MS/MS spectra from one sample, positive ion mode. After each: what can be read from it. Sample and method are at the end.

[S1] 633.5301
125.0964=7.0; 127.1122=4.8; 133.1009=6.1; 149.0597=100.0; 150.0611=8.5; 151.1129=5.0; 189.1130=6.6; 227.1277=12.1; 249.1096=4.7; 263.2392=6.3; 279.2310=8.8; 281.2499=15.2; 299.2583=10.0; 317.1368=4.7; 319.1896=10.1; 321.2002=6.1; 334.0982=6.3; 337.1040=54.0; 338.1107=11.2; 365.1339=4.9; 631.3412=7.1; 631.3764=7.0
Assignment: Tentative composition C36H73O8+. This scan alone may not settle the call. Eluted at 6.1 min.
Assigned peaks: 125.0964 C8H13O+; 127.1122 C8H15O+; 133.1009 C10H13+; 149.0597 C9H9O2+; 189.1130 C9H17O4+; 227.1277 C12H19O4+; 279.2310 C18H31O2+; 299.2583 C18H35O3+
Ranked candidates for C18H36O4 [2M+H]+: 9,10-Dihydroxystearic acid, CCCCCCCCC(O)C(O)CCCCCCCC(=O)O: 0.30; 1-[(2S,5R)-5-ethyloxolan-2-yl]dodecane-1,4,5-triol, CCCCCCCC(O)C(O)CCC(O)C1CCC(CC)O1: 0.05; 10,11-dihydroxy stearic acid, CCCCCCCC(O)C(O)CCCCCCCCC(=O)O: 0.03; none of these: 0.62

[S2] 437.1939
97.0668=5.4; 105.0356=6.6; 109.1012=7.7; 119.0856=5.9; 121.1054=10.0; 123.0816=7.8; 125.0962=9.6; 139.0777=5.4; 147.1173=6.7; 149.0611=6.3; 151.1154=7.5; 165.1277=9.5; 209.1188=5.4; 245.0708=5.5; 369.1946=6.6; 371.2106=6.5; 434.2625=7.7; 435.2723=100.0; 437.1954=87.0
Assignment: Tentative composition C24H30NaO6+. This scan alone may not settle the call. Eluted at 5.8 min.

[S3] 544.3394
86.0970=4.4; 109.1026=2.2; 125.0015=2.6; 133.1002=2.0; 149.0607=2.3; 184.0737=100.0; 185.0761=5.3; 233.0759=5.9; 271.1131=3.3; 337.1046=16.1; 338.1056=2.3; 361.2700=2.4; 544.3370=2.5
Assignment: Likely formula C28H50NO7P ([M+H]+, ion C28H51NO7P+). Likely class: Glycerophospholipids. Eluted at 6.3 min.
Assigned peaks: 86.0970 C5H12N+; 184.0737 C5H15NO4P+; 544.3370 C28H51NO7P+ (precursor)

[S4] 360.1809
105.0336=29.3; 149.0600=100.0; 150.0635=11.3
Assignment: Tentative composition C20H26NO5+. Eluted at 6.0 min.
Assigned peaks: 105.0336 C7H5O+; 149.0600 C9H9O2+

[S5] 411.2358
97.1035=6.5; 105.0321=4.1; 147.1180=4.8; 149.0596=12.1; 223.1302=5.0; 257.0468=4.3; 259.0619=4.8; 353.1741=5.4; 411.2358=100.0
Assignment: Ion formula C20H36NaO7+; adduct and structure open. This ion alone may not settle the call. Eluted at 6.2 min.

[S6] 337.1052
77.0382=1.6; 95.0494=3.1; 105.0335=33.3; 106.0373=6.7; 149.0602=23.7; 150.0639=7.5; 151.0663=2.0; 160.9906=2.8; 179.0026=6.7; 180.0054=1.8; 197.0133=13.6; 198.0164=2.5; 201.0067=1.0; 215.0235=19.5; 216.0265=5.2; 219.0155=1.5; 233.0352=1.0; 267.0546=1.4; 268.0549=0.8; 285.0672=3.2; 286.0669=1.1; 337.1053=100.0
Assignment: Likely Diethylene glycol dibenzoate, O=C(OCCOCCOC(=O)c1ccccc1)c1ccccc1 (C18H18O5, [M+Na]+). Eluted at 6.0 min.

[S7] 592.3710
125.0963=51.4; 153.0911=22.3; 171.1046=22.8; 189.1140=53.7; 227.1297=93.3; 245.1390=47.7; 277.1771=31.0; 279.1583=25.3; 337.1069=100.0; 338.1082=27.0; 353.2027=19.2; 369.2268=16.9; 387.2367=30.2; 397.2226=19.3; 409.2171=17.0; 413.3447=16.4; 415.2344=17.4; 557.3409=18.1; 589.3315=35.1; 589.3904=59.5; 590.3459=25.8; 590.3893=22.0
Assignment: Ion formula C29H54NO11+; adduct and structure open. This scan alone may not settle the call. Eluted at 5.8 min.

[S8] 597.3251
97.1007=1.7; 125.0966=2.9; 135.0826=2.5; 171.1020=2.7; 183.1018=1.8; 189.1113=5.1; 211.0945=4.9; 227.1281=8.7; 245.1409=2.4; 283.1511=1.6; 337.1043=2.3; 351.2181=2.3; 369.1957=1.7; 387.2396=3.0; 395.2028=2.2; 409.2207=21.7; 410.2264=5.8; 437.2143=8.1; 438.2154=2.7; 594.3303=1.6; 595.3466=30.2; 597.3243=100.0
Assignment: Ion formula C29H50NaO11+; adduct and structure open. Likely class: Glycerolipids. Eluted at 5.8 min.
Assigned peaks: 97.1007 C7H13+; 125.0966 C8H13O+; 171.1020 C9H15O3+; 183.1018 C10H15O3+; 189.1113 C9H17O4+; 211.0945 C9H16NaO4+; 227.1281 C12H19O4+; 283.1511 C13H24NaO5+; 351.2181 C20H31O5+; 387.2396 C20H35O7+; 395.2028 C19H32NaO7+; 437.2143 C21H34NaO8+; 597.3243 C29H50NaO11+ (precursor)

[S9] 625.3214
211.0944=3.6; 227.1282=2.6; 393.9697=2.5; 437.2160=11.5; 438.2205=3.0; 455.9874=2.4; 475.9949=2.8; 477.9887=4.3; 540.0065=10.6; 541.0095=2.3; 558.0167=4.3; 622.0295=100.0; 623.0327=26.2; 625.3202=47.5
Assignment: Tentative composition C30H50NaO12+. This scan alone may not settle the call. Much of the strong signal is not assigned to this ion. Eluted at 5.8 min.

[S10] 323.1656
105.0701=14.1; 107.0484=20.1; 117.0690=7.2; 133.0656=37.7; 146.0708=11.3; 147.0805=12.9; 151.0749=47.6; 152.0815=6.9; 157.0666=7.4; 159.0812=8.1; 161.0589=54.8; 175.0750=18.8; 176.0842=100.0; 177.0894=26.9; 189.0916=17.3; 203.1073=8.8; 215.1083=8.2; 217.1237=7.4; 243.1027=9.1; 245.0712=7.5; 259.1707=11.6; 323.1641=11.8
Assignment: Ion formula C21H23O3+; adduct and structure open. This scan alone may not settle the call. Eluted at 5.9 min.
Assigned peaks: 105.0701 C8H9+; 107.0484 C7H7O+; 117.0690 C9H9+; 133.0656 C9H9O+; 147.0805 C10H11O+; 151.0749 C9H11O2+; 159.0812 C11H11O+; 161.0589 C10H9O2+; 175.0750 C11H11O2+; 176.0842 C11H12O2+•; 189.0916 C12H13O2+; 203.1073 C13H15O2+; 243.1027 C15H15O3+ loss of C6H8; 323.1641 C21H23O3+ (precursor)

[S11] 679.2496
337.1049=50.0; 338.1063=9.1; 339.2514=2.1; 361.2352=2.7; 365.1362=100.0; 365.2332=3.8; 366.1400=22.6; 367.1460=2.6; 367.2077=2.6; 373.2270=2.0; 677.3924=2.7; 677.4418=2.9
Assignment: Tentative composition C38H40NaO10+. This ion alone may not settle the call. Eluted at 6.2 min.

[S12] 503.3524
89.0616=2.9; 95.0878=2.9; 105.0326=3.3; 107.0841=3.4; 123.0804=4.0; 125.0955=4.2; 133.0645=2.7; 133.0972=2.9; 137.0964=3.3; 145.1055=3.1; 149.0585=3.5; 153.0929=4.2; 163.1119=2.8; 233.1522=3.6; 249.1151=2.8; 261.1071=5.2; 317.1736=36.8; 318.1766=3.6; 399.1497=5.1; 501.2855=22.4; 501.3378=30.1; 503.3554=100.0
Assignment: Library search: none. No formula scored well. Small ions: 163.1119 C11H15O+, 137.0964 C9H13O+. Eluted at 5.8 min.

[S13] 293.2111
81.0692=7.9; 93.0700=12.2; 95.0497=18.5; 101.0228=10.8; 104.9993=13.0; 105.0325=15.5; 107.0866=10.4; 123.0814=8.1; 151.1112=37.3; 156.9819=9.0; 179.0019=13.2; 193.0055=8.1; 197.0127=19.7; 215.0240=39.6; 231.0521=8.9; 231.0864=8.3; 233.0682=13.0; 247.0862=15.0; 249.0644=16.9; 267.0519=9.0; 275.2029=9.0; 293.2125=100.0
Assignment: Tentative composition C18H29O3+. Eluted at 6.3 min.

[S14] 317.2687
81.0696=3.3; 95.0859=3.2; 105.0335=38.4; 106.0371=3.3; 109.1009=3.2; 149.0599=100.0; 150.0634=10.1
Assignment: Likely formula C18H36O4 ([M+H]+, ion C18H37O4+). Eluted at 6.2 min.

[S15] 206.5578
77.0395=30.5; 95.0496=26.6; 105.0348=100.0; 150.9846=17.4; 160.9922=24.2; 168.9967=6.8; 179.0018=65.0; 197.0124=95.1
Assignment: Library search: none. No formula scored well. Eluted at 6.1 min.

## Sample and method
Organism or sample type: Homo sapiens
MS platform: maXis
Study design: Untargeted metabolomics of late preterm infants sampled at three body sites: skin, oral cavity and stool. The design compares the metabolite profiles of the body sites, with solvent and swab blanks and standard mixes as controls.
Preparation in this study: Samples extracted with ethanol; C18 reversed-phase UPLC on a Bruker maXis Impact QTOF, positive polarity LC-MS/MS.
Clinical group: healthy late preterm infant
Material: oral cavity swab
Method: C18 RP-UPLC maXis Impact positive mode
